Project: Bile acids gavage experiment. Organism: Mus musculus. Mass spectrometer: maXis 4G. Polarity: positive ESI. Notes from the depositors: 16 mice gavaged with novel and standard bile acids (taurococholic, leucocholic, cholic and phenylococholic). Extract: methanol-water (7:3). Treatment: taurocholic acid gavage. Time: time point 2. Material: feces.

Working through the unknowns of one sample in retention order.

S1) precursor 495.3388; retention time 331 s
495.345 <27.5> = C27H47N2O6+ precursor
477.337 <19.0>
432.308 <24.4>
413.264 <24.1> = C21H37N2O6+ (C6H10 lost)
334.240 <17.5> = C20H32NO3+ (C7H15NO3 lost)
331.225 <20.5>
320.219 <22.4>
255.169 <100.0> = C13H23N2O3+
210.149 <22.8> = C12H20NO2+
189.131 <20.7>
183.187 <39.2> = C11H23N2+
149.100 <20.1>
128.110 <25.1>
128.074 <21.7>
Interpretation: Best ion formula, uncertain: C27H47N2O6+. This scan alone may not settle the call.

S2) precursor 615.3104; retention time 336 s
502.253 <9.5>
492.253 <8.6>
462.266 <30.5> = C29H36NO4+ (C4H8N3NaO2 lost)
395.254 <7.1>
337.254 <7.6> = C24H33O+
327.170 <8.2>
326.153 <12.9>
325.148 <41.9> = C12H22N4NaO5+
315.166 <30.6>
314.156 <9.3>
313.151 <100.0>
202.084 <53.1>
148.006 <10.3>
146.059 <7.5> = C7H9NNaO+
Interpretation: Tentatively Urobilinogen, CCC1=C(C)C(Cc2[nH]c(Cc3[nH]c(CC4NC(=O)C(C)=C4CC)c(C)c3CCC(=O)O)c(CCC(=O)O)c2C)NC1=O (C33H44N4O6, [M+Na]+). Likely class: Tetrapyrroles and derivatives.
Structure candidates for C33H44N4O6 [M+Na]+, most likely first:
Urobilinogen, CCC1=C(C)C(Cc2[nH]c(Cc3[nH]c(CC4NC(=O)C(C)=C4CC)c(C)c3CCC(=O)O)c(CCC(=O)O)c2C)NC1=O (0.52)
CCC1=C(C)C(Cc2[nH]c(Cc3[nH]c(CC4NC(=O)C(CC)=C4C)c(C)c3CCC(=O)O)c(CCC(=O)O)c2C)NC1=O (0.16)
something else (0.32)

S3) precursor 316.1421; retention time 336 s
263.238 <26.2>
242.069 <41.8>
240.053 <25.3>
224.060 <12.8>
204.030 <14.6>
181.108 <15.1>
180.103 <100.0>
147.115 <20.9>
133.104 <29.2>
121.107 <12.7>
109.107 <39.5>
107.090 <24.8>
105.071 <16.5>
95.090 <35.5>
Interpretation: Fragments with one fitting formula: 105.071 C8H9+.

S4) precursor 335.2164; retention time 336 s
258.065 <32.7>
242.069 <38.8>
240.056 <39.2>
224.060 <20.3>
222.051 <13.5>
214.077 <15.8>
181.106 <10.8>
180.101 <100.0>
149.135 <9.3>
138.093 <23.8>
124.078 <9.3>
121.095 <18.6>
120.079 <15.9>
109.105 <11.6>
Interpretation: No confident match or formula.

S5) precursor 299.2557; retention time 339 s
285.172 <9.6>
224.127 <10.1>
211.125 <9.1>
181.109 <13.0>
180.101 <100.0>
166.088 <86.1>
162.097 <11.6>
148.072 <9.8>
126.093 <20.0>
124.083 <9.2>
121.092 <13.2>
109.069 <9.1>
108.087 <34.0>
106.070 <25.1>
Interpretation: Not annotated.

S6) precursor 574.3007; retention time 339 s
572.339 <7.2>
495.355 <23.8>
494.346 <100.0> = C28H48NO6+ (SO3 lost)
435.268 <11.9>
365.128 <6.3> = C15H25O8S+
351.253 <8.3> = C21H35O4+
347.125 <5.9>
334.248 <12.7>
333.242 <53.4> = C21H33O3+
305.261 <6.0>
180.102 <18.9> = C10H14NO2+
123.048 <42.5> = C4H11O2S+
120.086 <5.9>
85.035 <19.3>
Interpretation: Likely formula C28H47NO9S ([M+H]+, ion C28H48NO9S+). This scan alone may not settle the call.
Structure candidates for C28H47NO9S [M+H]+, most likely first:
C[N+](C)(C)CC(CC(=O)[O-])OC(=O)CCCCCCCCCCCCCCc1cc(O)cc(OS(=O)(=O)O)c1 (in silico) (0.17)
something else (0.83)

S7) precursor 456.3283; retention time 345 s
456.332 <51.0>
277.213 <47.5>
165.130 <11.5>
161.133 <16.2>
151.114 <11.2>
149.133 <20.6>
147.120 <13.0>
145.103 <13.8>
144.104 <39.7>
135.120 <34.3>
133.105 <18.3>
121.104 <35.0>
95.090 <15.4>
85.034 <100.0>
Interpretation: Best ion formula, uncertain: C25H46NO6+. This scan alone may not settle the call. Some main peaks are unassigned, so the spectrum may be mixed.

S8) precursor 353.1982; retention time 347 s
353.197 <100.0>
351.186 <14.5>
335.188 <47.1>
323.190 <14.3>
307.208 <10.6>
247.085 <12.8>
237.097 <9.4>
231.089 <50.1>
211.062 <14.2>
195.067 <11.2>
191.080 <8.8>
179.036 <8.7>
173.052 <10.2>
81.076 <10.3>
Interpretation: Precursor loses CH2O to 323.190.
